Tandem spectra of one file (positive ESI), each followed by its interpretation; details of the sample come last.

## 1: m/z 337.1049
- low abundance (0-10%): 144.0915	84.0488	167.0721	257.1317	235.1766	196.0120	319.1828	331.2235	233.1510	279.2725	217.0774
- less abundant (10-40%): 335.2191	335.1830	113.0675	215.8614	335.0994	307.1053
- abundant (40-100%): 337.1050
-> Ion formula probably C18H18NaO5+. Another ion of the same compound would help confirm this. RT 237 s.

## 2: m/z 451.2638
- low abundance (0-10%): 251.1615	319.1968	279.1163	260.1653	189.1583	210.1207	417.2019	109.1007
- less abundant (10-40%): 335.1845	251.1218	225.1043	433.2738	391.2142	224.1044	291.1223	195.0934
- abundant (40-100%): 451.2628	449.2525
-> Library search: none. Formula: undetermined. Small ions: 109.1007 C8H13+. RT 237 s.

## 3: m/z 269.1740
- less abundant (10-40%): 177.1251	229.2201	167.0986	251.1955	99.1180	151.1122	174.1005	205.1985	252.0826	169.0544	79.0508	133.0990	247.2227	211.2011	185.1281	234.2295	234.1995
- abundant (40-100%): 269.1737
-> Ion formula probably C15H25O4+. Some main peaks are unassigned, so the spectrum may be mixed. RT 239 s.

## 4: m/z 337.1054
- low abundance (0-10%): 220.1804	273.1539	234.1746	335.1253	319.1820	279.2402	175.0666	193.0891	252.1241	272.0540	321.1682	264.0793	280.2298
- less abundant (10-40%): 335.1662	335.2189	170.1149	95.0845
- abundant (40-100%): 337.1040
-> Ion formula probably C18H18NaO5+. Another ion of the same compound would help confirm this. RT 240 s.

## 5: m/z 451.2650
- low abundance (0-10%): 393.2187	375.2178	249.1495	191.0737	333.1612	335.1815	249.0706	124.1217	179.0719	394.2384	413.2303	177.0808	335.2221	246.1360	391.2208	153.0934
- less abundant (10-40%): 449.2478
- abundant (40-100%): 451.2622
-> Ion formula probably C23H40NaO7+. This spectrum alone may not be enough to confirm it. RT 240 s.

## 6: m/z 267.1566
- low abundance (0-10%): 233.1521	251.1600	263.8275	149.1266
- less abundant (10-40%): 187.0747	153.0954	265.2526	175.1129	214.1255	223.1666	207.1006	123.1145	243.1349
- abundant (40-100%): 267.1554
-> Ion formula probably C13H24NaO4+. A better scan would help confirm this. RT 241 s.

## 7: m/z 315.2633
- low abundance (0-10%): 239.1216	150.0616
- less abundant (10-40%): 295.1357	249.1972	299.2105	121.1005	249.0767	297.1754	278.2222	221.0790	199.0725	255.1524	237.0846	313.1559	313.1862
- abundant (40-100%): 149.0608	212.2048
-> Ion formula C17H35N2O3+; adduct and structure open. A better scan would help confirm this. Some main peaks are unassigned, so the spectrum may be mixed. RT 242 s.

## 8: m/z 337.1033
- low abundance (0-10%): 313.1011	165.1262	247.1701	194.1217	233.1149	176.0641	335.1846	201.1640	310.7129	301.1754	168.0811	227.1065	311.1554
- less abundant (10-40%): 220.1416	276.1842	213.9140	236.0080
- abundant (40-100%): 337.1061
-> Ion formula probably C18H18NaO5+. Another ion of the same compound would help confirm this. RT 243 s.

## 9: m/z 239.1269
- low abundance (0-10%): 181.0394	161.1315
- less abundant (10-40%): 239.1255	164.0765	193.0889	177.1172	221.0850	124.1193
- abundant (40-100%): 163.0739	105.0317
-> Ion formula C13H19O4+; adduct and structure open. A better scan would help confirm this. RT 243 s.

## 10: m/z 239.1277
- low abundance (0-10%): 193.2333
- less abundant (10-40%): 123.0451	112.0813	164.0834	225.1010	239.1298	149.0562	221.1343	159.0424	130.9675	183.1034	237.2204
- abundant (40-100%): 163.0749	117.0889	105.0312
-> C13H19O4+; most likely C13H18O4 as [M+H]+. No structure assigned. RT 245 s.

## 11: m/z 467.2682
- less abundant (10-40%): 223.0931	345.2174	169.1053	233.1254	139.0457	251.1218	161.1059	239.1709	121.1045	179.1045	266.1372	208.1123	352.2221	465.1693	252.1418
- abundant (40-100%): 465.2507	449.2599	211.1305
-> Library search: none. Candidate ion formulas, none certain: C23H39N4O4S+, score 0.19. Precursor loses H2O to 449.2599. RT 245 s.

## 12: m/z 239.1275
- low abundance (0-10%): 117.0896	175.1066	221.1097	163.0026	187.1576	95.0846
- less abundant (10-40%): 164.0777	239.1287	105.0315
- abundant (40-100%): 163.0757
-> C13H19O4+; most likely C13H18O4 as [M+H]+. No structure assigned. Likely class: Benzene and substituted derivatives. A better scan would help confirm this. RT 246 s.
Peak formulas, by exact mass: 239.1287: precursor; 163.0757: C10H11O2+ (loss of C3H8O2); 117.0896: C6H13O2+
Possible structures for C13H18O4 [M+H]+ (probability): 0.17 1-(2-hydroxypropoxy)propan-2-yl benzoate, CC(O)COCC(C)OC(=O)c1ccccc1; 0.08 1-(1-hydroxypropan-2-yloxy)propan-2-yl benzoate, CC(CO)OCC(C)OC(=O)c1ccccc1; 0.08 2-(2-hydroxypropoxy)propyl benzoate, CC(O)COC(C)COC(=O)c1ccccc1; 0.05 3-(3-hydroxypropoxy)propyl benzoate, O=C(OCCCOCCCO)c1ccccc1; 0.04 2-(1-hydroxypropan-2-yloxy)propyl benzoate, CC(CO)OC(C)COC(=O)c1ccccc1; 0.58 other

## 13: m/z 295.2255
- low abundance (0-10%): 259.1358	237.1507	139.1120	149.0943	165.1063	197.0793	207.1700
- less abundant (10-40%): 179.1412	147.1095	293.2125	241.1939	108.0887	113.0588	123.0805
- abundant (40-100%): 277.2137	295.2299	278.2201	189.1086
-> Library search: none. Formula: undetermined. Precursor loses H2O to 277.2137, 3 H2O to 241.1939. RT 250 s.

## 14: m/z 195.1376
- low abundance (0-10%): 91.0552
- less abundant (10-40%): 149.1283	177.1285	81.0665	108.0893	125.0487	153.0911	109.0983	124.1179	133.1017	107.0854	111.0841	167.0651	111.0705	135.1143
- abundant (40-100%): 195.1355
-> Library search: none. Formula: undetermined. Precursor loses C3H6 to 153.0911. Small ions: 133.1017 C10H13+, 107.0854 C8H11+, 91.0552 C7H7+. Possible markers: 91.0552 (benzyl or tropylium). RT 250 s.

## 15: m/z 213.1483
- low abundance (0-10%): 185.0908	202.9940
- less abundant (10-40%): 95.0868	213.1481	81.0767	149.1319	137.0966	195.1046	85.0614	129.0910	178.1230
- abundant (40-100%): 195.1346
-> Ion formula probably C12H21O3+. RT 251 s.

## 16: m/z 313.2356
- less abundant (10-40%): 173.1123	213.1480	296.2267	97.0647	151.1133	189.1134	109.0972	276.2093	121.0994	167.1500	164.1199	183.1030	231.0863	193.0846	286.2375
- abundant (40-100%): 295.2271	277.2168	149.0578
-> Ion formula probably C18H33O4+. Some main peaks are unassigned, so the spectrum may be mixed. RT 251 s.

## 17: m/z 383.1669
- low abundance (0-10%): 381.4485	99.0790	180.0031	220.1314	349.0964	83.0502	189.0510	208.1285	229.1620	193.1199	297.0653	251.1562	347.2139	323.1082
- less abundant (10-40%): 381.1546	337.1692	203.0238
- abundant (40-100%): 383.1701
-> Ion formula probably C18H24N4NaO4+. Another ion of the same compound would help confirm this. RT 251 s.

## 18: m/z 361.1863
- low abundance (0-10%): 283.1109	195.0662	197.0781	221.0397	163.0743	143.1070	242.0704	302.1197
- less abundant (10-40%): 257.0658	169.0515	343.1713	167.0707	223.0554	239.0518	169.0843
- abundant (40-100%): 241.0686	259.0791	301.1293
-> Ion formula probably C18H25N4O4+. A better scan would help confirm this. Some main peaks are unassigned, so the spectrum may be mixed. RT 252 s.

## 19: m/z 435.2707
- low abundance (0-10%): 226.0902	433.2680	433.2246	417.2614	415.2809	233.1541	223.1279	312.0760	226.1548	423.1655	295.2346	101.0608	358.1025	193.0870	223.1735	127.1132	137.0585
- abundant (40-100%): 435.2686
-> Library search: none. Formula: undetermined. Precursor loses H2O to 417.2614. Small ions: 101.0608 C5H9O2+. RT 252 s.

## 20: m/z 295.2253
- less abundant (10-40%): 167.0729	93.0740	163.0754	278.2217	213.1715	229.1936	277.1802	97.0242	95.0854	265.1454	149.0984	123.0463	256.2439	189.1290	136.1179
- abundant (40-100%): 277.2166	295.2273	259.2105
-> C18H31O3+; most likely C18H30O3 as [M+H]+. No structure assigned. Some main peaks are unassigned, so the spectrum may be mixed. RT 252 s.

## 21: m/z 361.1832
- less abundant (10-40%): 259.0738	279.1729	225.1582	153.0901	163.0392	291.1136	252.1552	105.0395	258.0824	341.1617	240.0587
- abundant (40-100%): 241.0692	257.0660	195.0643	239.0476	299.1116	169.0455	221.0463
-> Ion formula probably C18H25N4O4+. A better scan would help confirm this. Some main peaks are unassigned, so the spectrum may be mixed. RT 253 s.

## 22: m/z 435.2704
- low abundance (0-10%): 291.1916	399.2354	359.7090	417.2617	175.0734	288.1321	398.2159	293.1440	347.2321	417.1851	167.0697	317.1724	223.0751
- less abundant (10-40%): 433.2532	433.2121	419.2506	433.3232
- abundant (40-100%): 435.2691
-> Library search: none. Formula: undetermined. Precursor loses H2O to 417.2617. RT 253 s.

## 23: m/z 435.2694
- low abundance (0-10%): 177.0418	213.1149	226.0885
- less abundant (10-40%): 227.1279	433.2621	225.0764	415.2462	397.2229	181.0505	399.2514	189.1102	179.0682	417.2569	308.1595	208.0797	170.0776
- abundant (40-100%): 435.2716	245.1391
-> Ion formula probably C25H39O6+. A better scan would help confirm this. RT 255 s.

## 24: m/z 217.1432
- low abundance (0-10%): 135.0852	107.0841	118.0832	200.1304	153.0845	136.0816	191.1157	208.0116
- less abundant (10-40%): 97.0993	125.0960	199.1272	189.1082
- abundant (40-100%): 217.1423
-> Ion formula probably C11H21O4+. RT 256 s.

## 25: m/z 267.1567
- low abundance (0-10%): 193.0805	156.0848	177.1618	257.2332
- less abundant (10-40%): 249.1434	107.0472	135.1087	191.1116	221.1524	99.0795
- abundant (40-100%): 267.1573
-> Ion formula probably C15H23O4+. A better scan would help confirm this. RT 256 s.

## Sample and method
Organism or sample type: Homo sapiens
Acquired on: maXis
Preparation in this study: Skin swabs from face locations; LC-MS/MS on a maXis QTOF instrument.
Treatment: Colgate facial cleanser
Time: day 1, 24 hours after first use
Material: facial skin swab
Data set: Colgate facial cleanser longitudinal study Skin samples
